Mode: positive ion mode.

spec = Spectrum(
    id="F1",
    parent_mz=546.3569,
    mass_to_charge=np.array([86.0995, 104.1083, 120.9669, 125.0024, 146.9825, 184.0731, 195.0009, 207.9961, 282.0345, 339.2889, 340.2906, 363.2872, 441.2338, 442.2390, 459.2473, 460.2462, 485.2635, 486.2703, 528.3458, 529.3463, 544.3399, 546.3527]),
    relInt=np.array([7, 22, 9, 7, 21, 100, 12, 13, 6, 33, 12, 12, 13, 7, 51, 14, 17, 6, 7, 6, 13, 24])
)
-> C28H53NO7P+; most likely C28H52NO7P as [M+H]+. No structure assigned. RT = 388 s.
Fragment ions: 546.3527 precursor | 528.3458 C28H51NO6P+ loss of H2O | 460.2462 C22H39NO7P+ loss of C6H14 | 339.2889 C21H39O3+ | 184.0731 C5H15NO4P+

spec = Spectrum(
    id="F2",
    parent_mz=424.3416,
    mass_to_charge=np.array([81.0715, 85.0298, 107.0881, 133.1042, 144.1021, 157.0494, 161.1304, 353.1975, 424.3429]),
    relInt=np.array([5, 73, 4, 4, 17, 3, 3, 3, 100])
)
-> The ion is C25H46NO4+. A better scan would help confirm this. RT = 394 s

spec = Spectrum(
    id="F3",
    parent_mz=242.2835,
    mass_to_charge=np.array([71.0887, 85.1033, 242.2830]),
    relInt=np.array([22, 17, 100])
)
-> The ion is C16H36N+. A better scan would help confirm this. RT = 395 s

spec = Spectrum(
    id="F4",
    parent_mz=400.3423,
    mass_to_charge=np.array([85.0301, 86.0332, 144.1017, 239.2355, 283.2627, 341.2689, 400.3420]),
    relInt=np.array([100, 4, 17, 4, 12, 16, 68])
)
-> The ion is C23H46NO4+. A better scan would help confirm this. RT = 408 s

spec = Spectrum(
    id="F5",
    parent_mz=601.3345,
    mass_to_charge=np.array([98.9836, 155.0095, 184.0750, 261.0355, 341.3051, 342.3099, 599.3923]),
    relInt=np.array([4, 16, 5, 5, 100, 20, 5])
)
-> Probably LPI 18:0, C27H53O12P, as [M+H]+. RT = 413 s.
Fragment ions: 341.3051 C21H41O3+ | 155.0095 C3H8O5P+ | 98.9836 H4O4P+

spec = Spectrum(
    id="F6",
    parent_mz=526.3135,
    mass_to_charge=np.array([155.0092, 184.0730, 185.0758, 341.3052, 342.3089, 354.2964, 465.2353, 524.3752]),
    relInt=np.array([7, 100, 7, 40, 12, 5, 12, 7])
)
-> Tentatively the lipid LPS 18:0 (C24H48NO9P, [M+H]+). RT = 419 s.
Fragment ions: 341.3052 C21H41O3+ | 184.0730 C5H15NO4P+

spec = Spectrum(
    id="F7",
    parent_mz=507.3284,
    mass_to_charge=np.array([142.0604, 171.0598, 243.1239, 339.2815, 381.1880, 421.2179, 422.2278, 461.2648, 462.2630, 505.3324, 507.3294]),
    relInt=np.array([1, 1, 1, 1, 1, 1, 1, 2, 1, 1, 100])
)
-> Best ion formula, uncertain: C29H47O7+. RT = 425 s

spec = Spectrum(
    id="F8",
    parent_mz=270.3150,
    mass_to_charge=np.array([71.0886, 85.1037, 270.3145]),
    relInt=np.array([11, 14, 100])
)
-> The ion is C18H40N+. A better scan would help confirm this. RT = 434 s

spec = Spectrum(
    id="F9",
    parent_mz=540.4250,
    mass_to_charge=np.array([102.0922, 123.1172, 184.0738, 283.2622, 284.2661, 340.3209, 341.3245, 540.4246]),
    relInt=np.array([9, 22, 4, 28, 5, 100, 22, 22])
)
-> C31H58NO6+; most likely C31H57NO6 as [M+H]+. No structure assigned. RT = 439 s.
Fragment ions: 540.4246 precursor | 340.3209 C21H42NO2+ | 283.2622 C18H35O2+ | 123.1172 C9H15+ | 102.0922 C5H12NO+
Structure candidates for C31H57NO6 [M+H]+, most likely first: CCCCCCCCCCCCCCCC(=O)OCCN1C(C)(C)CC(OC(=O)CCC(=O)O)CC1(C)C (in silico) (0.23) | something else (0.77)

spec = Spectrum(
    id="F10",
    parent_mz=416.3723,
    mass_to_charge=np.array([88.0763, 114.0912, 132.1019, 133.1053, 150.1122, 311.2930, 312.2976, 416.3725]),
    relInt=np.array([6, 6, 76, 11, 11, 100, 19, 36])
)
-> Tentatively CCCCCCCCCCCCCCCCCC(=O)OCCN(CCO)CCO or a related isomer (C24H49NO4, [M+H]+). RT = 441 s.
Fragment ions: 416.3725 precursor | 311.2930 C20H39O2+ | 150.1122 C6H16NO3+ | 132.1019 C6H14NO2+ | 114.0912 C6H12NO+ | 88.0763 C4H10NO+
Structure candidates for C24H49NO4 [M+H]+, most likely first: CCCCCCCCCCCCCCCCCC(=O)OCCN(CCO)CCO (0.61) | something else (0.39)

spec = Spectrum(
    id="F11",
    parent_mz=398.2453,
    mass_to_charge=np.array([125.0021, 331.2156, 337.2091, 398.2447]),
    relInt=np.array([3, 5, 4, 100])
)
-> The ion is C26H33NNaO+. Another ion of the same compound would help confirm this. RT = 448 s

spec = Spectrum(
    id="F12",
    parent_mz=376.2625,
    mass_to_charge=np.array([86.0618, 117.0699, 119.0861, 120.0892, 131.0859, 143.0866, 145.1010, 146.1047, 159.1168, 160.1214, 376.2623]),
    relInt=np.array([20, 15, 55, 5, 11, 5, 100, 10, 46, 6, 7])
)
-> Best ion formula, uncertain: C26H34NO+. RT = 449 s.
Fragment ions: 376.2623 precursor | 159.1168 C12H15+ | 145.1010 C11H13+ | 143.0866 C11H11+ | 131.0859 C10H11+ | 119.0861 C9H11+ | 117.0699 C9H9+

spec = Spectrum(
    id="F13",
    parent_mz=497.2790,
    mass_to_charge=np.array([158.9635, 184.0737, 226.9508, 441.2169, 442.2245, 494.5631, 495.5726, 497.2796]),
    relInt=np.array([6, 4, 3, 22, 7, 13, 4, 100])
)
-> [M+H]+ of C24H40N4O5S; best candidate, uncertain: Cc1c(C)c(S(=O)(=O)NC(N)=NCCCC(N)C(=O)OC(C)(C)C)c(C)c2c1OC(C)(C)CC2. A better scan would help confirm this. RT = 466 s.
Fragment ions: 497.2796 precursor | 442.2245 C20H34N4O5S+• | 441.2169 C20H33N4O5S+ loss of C4H8
Structure candidates for C24H40N4O5S [M+H]+, most likely first: Cc1c(C)c(S(=O)(=O)NC(N)=NCCCC(N)C(=O)OC(C)(C)C)c(C)c2c1OC(C)(C)CC2 (0.53) | something else (0.47)

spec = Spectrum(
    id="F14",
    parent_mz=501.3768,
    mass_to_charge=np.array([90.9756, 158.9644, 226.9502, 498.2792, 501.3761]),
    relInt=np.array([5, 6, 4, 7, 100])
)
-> Best ion formula, uncertain: C26H54NaO7+. Another ion of the same compound would help confirm this. RT = 485 s

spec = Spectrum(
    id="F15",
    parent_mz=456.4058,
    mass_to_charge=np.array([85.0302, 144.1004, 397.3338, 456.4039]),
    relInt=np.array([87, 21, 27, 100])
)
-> The ion is C27H54NO4+. A better scan would help confirm this. RT = 487 s

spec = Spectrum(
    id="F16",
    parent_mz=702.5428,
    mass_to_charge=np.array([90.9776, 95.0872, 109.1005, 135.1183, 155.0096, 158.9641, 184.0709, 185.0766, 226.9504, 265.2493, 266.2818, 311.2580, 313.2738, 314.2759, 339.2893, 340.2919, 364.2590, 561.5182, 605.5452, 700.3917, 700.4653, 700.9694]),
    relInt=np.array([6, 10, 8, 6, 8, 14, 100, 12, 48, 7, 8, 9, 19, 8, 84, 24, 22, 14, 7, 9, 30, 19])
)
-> The ion is C39H77NO7P+. A better scan would help confirm this. RT = 493 s

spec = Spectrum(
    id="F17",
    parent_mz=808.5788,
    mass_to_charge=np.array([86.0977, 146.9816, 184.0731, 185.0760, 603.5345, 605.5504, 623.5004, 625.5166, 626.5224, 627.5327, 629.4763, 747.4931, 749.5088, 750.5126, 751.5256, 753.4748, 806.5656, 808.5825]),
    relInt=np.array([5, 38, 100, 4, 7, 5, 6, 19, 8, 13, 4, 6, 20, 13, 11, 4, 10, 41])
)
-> Precursor loses C3H9N to 749.5088. No formula scored well. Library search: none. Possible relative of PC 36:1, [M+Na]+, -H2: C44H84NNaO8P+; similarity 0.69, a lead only. RT = 497 s

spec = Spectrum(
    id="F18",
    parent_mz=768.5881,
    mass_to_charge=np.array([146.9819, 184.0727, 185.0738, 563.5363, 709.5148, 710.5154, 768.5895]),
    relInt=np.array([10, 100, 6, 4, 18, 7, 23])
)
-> Probably PC O-36:4, C44H82NO7P, as [M+H]+. A better scan would help confirm this. RT = 504 s.
Fragment ions: 768.5895 precursor | 709.5148 C41H74O7P+ loss of C3H9N | 184.0727 C5H15NO4P+

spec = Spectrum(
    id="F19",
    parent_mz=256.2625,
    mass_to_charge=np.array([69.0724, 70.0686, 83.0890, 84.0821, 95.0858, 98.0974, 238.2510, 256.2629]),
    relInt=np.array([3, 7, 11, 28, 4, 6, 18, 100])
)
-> The ion is C16H34NO+. A better scan would help confirm this. RT = 519 s

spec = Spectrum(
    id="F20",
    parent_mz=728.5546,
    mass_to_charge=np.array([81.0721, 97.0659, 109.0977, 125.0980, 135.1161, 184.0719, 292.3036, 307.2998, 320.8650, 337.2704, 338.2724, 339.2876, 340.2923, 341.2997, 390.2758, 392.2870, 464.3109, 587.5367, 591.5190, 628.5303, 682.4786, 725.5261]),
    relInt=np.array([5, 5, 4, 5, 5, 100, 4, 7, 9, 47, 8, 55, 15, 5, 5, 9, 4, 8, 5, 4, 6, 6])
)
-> The ion is C41H79NO7P+. A better scan would help confirm this. RT = 526 s

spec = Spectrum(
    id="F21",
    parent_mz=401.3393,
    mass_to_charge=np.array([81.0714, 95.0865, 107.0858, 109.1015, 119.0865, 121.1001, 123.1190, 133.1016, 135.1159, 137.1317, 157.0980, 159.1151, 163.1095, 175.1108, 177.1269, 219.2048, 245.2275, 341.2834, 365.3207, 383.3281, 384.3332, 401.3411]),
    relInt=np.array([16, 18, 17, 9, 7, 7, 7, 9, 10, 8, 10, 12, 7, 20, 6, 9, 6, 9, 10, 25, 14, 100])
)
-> Best ion formula, uncertain: C27H45O2+. RT = 531 s.
Fragment ions: 401.3411 precursor | 365.3207 C27H41+ loss of 2 H2O | 341.2834 C24H37O+ loss of C3H8O | 245.2275 C18H29+ | 177.1269 C12H17O+ | 175.1108 C12H15O+ | 137.1317 C10H17+ | 135.1159 C10H15+ | 133.1016 C10H13+ | 119.0865 C9H11+ | 109.1015 C8H13+ | 107.0858 C8H11+ | 95.0865 C7H11+
Structure candidates for C27H44O2 [M+H]+, most likely first: alfacalcidol, C=C1C(=CC=C2CCCC3(C)C2CCC3C(C)CCCC(C)C)CC(O)CC1O (0.27) | 7-Oxocholesterol, CC(C)CCCC(C)C1CCC2C3C(=O)C=C4CC(O)CCC4(C)C3CCC12C (0.06) | CC(C)CCCC(C)C1CCC2C3C(=O)C=C4CCCC(O)C4(C)C3CCC12C (0.06) | something else (0.61)

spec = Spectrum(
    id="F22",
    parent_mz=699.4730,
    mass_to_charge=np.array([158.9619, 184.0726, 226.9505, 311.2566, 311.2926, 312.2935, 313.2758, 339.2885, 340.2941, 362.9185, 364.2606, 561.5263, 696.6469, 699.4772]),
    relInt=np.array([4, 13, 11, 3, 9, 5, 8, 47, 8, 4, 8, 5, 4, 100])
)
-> Best ion formula, uncertain: C37H68N2O8P+. RT = 533 s.
Fragment ions: 699.4772 precursor | 364.2606 C18H39NO4P+ | 339.2885 C21H39O3+ | 311.2566 C19H35O3+ | 184.0726 C5H15NO4P+

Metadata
Organism: Mus musculus
Acquired on: impact
Preparation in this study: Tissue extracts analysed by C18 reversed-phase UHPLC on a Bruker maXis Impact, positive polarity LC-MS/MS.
Method: C18 RP-UHPLC positive maXis Impact
Material: vagina
Treatment: Candida colonization
Tags: SEED Grants, Mouse, Metabolomics, Vaginal Microbiome
